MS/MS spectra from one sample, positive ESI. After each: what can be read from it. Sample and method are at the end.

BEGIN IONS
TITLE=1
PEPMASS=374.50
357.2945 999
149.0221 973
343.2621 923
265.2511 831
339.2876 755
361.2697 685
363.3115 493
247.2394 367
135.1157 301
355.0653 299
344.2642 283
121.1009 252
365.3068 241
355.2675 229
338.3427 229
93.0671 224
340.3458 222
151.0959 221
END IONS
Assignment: Likely siloxane background ion. This scan alone may not settle the call. It comes off at 22.4 min.

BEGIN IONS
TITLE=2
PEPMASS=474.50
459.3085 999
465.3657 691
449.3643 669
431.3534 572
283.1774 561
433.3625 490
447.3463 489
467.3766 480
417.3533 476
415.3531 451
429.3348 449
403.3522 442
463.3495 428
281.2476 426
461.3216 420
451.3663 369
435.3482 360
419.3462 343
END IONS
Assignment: Likely siloxane background ion. This scan alone may not settle the call. It comes off at 21.4 min.

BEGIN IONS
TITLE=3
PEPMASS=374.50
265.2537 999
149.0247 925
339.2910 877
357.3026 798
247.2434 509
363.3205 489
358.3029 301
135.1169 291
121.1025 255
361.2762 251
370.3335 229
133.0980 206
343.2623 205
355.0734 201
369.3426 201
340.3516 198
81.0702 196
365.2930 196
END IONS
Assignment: Likely siloxane background ion. This scan alone may not settle the call. It comes off at 22.4 min.

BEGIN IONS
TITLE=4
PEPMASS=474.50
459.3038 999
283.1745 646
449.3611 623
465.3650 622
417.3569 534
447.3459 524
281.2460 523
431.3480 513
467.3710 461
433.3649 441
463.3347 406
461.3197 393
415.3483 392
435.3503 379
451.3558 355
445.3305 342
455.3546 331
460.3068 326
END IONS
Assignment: Likely siloxane background ion. This scan alone may not settle the call. It comes off at 21.4 min.

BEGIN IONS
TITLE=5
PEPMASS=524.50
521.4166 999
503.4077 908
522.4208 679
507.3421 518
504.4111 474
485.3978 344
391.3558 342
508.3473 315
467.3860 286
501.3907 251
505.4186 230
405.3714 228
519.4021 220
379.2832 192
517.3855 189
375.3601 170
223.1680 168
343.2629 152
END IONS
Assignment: Likely siloxane background ion. This scan alone may not settle the call. It comes off at 22.4 min.

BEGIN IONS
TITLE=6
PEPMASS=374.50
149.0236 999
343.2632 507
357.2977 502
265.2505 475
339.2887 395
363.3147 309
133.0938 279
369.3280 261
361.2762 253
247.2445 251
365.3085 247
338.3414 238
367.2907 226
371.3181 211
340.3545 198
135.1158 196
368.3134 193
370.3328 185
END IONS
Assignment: Likely siloxane background ion. This scan alone may not settle the call. It comes off at 22.4 min.

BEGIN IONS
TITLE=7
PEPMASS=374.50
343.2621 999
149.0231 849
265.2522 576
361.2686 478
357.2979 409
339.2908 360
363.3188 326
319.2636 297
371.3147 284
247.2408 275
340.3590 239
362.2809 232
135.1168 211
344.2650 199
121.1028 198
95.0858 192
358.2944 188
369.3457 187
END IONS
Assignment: Likely siloxane background ion. This scan alone may not settle the call. It comes off at 22.4 min.

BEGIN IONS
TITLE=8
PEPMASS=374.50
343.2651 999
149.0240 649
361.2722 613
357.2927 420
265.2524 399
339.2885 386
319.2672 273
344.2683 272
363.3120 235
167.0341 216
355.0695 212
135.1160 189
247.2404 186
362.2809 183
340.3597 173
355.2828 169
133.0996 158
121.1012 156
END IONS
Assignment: Likely siloxane background ion. This scan alone may not settle the call. It comes off at 22.4 min.

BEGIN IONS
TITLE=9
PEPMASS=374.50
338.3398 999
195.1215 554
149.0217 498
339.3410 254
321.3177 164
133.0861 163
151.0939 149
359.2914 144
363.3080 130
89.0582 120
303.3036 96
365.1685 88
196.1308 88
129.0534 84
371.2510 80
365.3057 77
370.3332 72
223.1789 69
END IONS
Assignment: Likely siloxane background ion. This scan alone may not settle the call. It comes off at 21.4 min.

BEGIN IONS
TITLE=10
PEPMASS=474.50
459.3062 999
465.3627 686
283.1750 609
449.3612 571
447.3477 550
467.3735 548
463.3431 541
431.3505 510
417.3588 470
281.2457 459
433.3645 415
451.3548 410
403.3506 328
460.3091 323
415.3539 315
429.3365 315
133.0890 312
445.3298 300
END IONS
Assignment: Likely siloxane background ion. This scan alone may not settle the call. It comes off at 21.4 min.

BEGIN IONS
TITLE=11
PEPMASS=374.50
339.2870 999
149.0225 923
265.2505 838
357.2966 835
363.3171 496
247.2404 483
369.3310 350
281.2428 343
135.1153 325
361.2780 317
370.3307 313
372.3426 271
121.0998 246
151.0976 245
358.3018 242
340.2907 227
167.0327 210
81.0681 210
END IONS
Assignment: Likely siloxane background ion. This scan alone may not settle the call. It comes off at 22.3 min.

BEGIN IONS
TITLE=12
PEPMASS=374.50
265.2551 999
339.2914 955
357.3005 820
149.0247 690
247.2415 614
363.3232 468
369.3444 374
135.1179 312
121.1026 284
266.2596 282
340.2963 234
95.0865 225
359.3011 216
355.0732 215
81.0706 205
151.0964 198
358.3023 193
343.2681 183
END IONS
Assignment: Likely siloxane background ion. This scan alone may not settle the call. It comes off at 22.3 min.

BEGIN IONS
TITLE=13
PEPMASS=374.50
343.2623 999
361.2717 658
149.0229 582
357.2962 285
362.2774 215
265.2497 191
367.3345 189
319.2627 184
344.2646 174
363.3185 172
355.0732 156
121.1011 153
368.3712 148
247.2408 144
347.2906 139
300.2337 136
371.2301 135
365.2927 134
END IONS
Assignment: Likely siloxane background ion. This scan alone may not settle the call. It comes off at 22.5 min.

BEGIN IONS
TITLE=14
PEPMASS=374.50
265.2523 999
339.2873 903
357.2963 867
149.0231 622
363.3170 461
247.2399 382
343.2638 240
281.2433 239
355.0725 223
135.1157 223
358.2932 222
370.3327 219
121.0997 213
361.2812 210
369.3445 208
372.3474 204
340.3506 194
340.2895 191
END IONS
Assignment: Likely siloxane background ion. This scan alone may not settle the call. It comes off at 22.3 min.

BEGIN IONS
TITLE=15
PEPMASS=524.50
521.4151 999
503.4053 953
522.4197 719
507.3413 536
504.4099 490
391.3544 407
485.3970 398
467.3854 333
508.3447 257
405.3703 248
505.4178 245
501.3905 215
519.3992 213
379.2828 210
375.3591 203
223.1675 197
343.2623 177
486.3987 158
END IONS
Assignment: Likely siloxane background ion. This scan alone may not settle the call. It comes off at 22.4 min.

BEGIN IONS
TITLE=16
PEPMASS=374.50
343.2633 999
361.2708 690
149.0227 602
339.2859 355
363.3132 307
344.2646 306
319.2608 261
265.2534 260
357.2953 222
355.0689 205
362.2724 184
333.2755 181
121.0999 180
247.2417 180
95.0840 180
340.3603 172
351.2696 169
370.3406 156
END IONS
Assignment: Likely siloxane background ion. This scan alone may not settle the call. It comes off at 22.4 min.

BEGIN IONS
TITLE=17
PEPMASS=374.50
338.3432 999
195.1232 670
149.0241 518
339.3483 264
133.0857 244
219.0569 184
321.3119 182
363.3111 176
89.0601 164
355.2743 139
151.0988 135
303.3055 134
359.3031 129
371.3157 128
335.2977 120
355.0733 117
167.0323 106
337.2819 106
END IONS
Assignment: Likely siloxane background ion. This scan alone may not settle the call. It comes off at 21.4 min.

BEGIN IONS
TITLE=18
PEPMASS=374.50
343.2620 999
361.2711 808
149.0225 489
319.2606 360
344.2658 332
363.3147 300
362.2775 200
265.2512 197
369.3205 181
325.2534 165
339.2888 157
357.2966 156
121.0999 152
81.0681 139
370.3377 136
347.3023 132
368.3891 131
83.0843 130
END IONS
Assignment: Likely siloxane background ion. This scan alone may not settle the call. It comes off at 22.4 min.

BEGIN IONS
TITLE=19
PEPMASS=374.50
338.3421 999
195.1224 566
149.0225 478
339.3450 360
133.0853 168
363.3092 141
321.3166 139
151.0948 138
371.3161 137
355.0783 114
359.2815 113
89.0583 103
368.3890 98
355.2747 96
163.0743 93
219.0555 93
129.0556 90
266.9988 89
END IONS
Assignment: Likely siloxane background ion. This scan alone may not settle the call. It comes off at 21.4 min.

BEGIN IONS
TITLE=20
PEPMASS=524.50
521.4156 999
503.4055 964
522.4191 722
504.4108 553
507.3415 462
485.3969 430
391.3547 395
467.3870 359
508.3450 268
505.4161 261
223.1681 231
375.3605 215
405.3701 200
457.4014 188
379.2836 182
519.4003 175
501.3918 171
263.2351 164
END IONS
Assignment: Likely siloxane background ion. This scan alone may not settle the call. It comes off at 22.4 min.

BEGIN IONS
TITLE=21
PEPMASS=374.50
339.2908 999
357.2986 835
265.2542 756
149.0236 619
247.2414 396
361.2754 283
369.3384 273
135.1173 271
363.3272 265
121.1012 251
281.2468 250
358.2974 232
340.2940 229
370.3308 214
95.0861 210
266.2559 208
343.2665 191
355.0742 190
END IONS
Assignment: Likely siloxane background ion. This scan alone may not settle the call. It comes off at 22.3 min.

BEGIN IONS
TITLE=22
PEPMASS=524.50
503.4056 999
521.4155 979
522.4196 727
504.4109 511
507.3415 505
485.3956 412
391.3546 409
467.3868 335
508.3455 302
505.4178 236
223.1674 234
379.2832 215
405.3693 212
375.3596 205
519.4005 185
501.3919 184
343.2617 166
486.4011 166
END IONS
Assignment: Likely siloxane background ion. This scan alone may not settle the call. It comes off at 22.4 min.

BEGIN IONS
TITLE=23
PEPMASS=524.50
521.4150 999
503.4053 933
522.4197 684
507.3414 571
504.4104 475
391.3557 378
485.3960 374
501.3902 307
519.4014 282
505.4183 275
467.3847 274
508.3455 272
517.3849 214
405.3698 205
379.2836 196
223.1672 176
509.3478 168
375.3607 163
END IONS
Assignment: Likely siloxane background ion. This scan alone may not settle the call. It comes off at 22.4 min.

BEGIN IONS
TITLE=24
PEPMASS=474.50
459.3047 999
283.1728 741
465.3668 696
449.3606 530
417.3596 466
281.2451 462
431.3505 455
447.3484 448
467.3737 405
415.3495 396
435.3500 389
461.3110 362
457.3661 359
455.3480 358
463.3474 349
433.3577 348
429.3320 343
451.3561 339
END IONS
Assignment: Likely siloxane background ion. This scan alone may not settle the call. It comes off at 21.4 min.

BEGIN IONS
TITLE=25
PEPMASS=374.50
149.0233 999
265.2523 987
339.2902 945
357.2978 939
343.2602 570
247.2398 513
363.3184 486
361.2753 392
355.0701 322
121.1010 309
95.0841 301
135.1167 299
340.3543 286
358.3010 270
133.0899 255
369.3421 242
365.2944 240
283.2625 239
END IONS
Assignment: Likely siloxane background ion. This scan alone may not settle the call. It comes off at 22.4 min.

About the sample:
Sample origin: Homo sapiens
MS platform: TripleTOF 5600+
Study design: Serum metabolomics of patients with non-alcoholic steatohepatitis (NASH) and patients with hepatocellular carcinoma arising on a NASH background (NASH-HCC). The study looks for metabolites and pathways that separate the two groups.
Sample: method: SWATH positive mode; clinical group: NASH with hepatocellular carcinoma; material: serum
Study: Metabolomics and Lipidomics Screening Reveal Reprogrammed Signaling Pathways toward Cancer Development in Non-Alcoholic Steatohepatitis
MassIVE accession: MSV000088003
